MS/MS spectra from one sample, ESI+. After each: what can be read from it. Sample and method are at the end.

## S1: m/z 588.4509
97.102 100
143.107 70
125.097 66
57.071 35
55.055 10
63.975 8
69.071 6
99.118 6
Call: Fragments with one fitting formula: 143.107 C8H15O2+, 125.097 C8H13O+, 99.118 C7H15+, 97.102 C7H13+. Retention 7.9 min.

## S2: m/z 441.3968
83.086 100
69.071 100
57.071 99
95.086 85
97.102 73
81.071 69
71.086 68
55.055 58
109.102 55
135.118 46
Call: Fragments with one fitting formula: 109.102 C8H13+, 97.102 C7H13+, 95.086 C7H11+, 83.086 C6H11+. Retention 7.9 min.

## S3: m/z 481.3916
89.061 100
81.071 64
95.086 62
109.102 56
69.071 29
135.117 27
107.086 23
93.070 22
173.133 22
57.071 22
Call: Fragments with one fitting formula: 173.133 C13H17+, 109.102 C8H13+, 107.086 C8H11+, 95.086 C7H11+, 93.070 C7H9+, 81.071 C6H9+, 69.071 C5H9+, 57.071 C4H9+. Retention 7.9 min.

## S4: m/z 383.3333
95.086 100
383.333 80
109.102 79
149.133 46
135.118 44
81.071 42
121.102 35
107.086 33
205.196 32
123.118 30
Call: Fragments with one fitting formula: 149.133 C11H17+, 123.118 C9H15+, 109.102 C8H13+, 107.086 C8H11+, 95.086 C7H11+. Retention 7.9 min.

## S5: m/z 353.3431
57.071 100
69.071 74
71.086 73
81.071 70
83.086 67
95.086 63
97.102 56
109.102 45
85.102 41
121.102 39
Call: Fragments with one fitting formula: 109.102 C8H13+, 97.102 C7H13+, 95.086 C7H11+, 85.102 C6H13+, 81.071 C6H9+. Retention 7.9 min.

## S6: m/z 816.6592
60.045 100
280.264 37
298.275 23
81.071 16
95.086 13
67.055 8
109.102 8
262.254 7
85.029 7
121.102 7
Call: Fragments with one fitting formula: 109.102 C8H13+, 95.086 C7H11+, 85.029 C4H5O2+, 81.071 C6H9+, 67.055 C5H7+. Retention 8.0 min.

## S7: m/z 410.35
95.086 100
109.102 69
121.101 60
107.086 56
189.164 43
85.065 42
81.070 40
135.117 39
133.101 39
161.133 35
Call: Composition C29H45O+; not identified further. The selected precursor is its M+1 isotope peak. (p = 0.94). Retention 8.0 min.

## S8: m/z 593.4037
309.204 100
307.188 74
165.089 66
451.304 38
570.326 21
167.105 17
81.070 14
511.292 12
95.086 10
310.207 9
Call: Fragments with one fitting formula: 95.086 C7H11+, 81.070 C6H9+. Retention 8.0 min.

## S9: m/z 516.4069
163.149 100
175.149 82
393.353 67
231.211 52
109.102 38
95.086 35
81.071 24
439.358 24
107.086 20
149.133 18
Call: Fragments with one fitting formula: 163.149 C12H19+, 149.133 C11H17+, 109.102 C8H13+, 107.086 C8H11+, 95.086 C7H11+, 81.071 C6H9+. Retention 8.0 min.

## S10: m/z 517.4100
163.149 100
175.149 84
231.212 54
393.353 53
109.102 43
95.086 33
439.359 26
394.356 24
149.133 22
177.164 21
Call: Fragments with one fitting formula: 163.149 C12H19+, 149.133 C11H17+, 109.102 C8H13+, 95.086 C7H11+. Retention 8.0 min.

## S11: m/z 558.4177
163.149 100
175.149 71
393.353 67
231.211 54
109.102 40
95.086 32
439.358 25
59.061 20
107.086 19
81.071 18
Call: Fragments with one fitting formula: 163.149 C12H19+, 109.102 C8H13+, 107.086 C8H11+, 95.086 C7H11+, 81.071 C6H9+. Retention 8.0 min.

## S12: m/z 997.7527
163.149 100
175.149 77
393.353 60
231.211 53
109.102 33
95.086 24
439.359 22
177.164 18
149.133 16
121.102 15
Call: Fragments with one fitting formula: 163.149 C12H19+, 149.133 C11H17+, 109.102 C8H13+, 95.086 C7H11+. Retention 8.0 min.

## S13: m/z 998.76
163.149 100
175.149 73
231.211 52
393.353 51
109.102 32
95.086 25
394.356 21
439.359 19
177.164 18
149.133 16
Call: Fragments with one fitting formula: 163.149 C12H19+, 149.133 C11H17+, 109.102 C8H13+, 95.086 C7H11+. Retention 8.0 min.

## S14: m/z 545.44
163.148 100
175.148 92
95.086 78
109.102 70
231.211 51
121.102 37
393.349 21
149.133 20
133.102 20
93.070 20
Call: Fragments with one fitting formula: 163.148 C12H19+, 149.133 C11H17+, 133.102 C10H13+, 109.102 C8H13+, 95.086 C7H11+, 93.070 C7H9+. Retention 8.0 min.

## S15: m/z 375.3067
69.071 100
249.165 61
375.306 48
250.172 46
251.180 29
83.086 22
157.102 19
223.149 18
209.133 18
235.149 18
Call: Fragments with one fitting formula: 157.102 C12H13+, 83.086 C6H11+. Retention 8.0 min.

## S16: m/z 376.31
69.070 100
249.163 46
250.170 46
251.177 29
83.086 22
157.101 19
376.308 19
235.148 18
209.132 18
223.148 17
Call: Fragments with one fitting formula: 157.101 C12H13+, 83.086 C6H11+, 69.070 C5H9+. Retention 8.0 min.

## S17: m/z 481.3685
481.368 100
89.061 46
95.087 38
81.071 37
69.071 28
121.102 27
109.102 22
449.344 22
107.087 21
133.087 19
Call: Not annotated. Retention 8.0 min.

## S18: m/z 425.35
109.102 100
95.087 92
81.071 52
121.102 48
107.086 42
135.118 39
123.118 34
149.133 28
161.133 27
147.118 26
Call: Fragments with one fitting formula: 161.133 C12H17+, 149.133 C11H17+, 147.118 C11H15+, 123.118 C9H15+. Retention 8.1 min.

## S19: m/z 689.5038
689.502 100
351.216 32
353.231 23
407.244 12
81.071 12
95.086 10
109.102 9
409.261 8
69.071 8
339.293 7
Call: Fragments with one fitting formula: 109.102 C8H13+, 95.086 C7H11+, 69.071 C5H9+. Retention 8.1 min.

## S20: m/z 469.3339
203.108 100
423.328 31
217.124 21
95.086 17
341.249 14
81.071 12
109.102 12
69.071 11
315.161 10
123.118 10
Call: Fragments with one fitting formula: 123.118 C9H15+, 109.102 C8H13+. Retention 8.1 min.

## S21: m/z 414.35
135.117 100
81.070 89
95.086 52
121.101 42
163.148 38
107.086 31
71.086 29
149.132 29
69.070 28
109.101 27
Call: Fragments with one fitting formula: 163.148 C12H19+, 149.132 C11H17+, 109.101 C8H13+, 107.086 C8H11+, 95.086 C7H11+, 81.070 C6H9+, 71.086 C5H11+, 69.070 C5H9+. Retention 8.1 min.

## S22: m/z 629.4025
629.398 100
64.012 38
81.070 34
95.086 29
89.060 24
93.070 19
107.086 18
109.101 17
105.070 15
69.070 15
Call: Fragments with one fitting formula: 109.101 C8H13+, 107.086 C8H11+, 105.070 C8H9+, 95.086 C7H11+, 93.070 C7H9+, 89.060 C4H9O2+, 81.070 C6H9+, 69.070 C5H9+. Possible markers: 89.060 (polyethylene glycol unit). Retention 8.1 min.

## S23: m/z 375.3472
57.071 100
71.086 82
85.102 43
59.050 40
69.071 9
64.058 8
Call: Fragments with one fitting formula: 85.102 C6H13+, 71.086 C5H11+, 69.071 C5H9+. Retention 8.1 min.

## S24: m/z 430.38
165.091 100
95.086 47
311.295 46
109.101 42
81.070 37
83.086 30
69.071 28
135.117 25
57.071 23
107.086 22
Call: Fragments with one fitting formula: 109.101 C8H13+, 107.086 C8H11+, 95.086 C7H11+, 83.086 C6H11+, 81.070 C6H9+, 69.071 C5H9+, 57.071 C4H9+. Retention 8.2 min.

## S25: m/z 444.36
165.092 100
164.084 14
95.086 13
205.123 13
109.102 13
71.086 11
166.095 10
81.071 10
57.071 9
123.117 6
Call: Fragments with one fitting formula: 123.117 C9H15+, 109.102 C8H13+, 95.086 C7H11+, 81.071 C6H9+, 71.086 C5H11+. Retention 8.2 min.

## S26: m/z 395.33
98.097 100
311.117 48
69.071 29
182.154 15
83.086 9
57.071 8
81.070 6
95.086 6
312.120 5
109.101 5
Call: Fragments with one fitting formula: 98.097 C6H12N+, 95.086 C7H11+, 83.086 C6H11+, 81.070 C6H9+, 69.071 C5H9+, 57.071 C4H9+. Retention 8.2 min.

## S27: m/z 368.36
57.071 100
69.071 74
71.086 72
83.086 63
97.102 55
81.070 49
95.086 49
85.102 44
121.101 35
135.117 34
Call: Fragments with one fitting formula: 97.102 C7H13+, 95.086 C7H11+, 85.102 C6H13+, 83.086 C6H11+, 81.070 C6H9+, 71.086 C5H11+, 69.071 C5H9+, 57.071 C4H9+. Retention 8.2 min.

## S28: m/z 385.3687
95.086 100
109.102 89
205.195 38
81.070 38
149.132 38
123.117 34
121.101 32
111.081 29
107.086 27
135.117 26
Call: Fragments with one fitting formula: 149.132 C11H17+, 123.117 C9H15+, 111.081 C7H11O+, 109.102 C8H13+, 107.086 C8H11+, 95.086 C7H11+, 81.070 C6H9+. Retention 8.2 min.

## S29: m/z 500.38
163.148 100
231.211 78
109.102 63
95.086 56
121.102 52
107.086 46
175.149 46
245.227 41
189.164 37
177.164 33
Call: Best ion formula, uncertain: C32H51O4+. The selected precursor is its M+1 isotope peak. (p = 0.74). Retention 8.2 min.

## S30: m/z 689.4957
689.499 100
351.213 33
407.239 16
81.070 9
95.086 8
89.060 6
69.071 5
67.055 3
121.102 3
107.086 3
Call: Fragments with one fitting formula: 107.086 C8H11+, 95.086 C7H11+, 89.060 C4H9O2+, 81.070 C6H9+, 69.071 C5H9+, 67.055 C5H7+. Possible markers: 89.060 (polyethylene glycol unit). Retention 8.3 min.

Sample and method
Species: Euphorbiaceae
Mass spectrometer: Q-Exactive Plus
Preparation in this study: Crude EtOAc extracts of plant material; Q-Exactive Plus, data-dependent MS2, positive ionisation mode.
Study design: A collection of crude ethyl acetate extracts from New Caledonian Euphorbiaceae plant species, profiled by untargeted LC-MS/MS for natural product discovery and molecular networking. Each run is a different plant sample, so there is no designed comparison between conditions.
Method: Q-Exactive Plus, ddMS2, positive mode
Material: plant crude extract
Setting: New Caledonia
Extract: ethyl acetate
Project: New Caledonian Euphorbiaceae part1
